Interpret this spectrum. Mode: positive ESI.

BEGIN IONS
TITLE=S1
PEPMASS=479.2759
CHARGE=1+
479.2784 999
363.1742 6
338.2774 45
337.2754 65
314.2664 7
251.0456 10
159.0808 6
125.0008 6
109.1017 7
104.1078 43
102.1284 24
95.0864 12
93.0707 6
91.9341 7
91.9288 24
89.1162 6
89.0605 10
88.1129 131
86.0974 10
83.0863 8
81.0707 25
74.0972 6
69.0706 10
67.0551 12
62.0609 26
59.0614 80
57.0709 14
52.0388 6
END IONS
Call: Ion formula C25H44KO6+; adduct and structure open. Another ion of the same compound would help confirm this. It comes off at 3.5 min.

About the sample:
Source: Homo sapiens
Mass spectrometer: Q-Exactive
Study design: Untargeted plasma lipidomics of participants with early-stage lung cancer and normal controls, to find lipid biomarkers for early detection. Runs are positive-mode LC-MS of plasma from an exploratory cohort.
Preparation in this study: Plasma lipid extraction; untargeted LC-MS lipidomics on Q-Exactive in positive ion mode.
Material: plasma
Method: positive mode LC-MS, Q-Exactive
Clinical group: normal control
Title: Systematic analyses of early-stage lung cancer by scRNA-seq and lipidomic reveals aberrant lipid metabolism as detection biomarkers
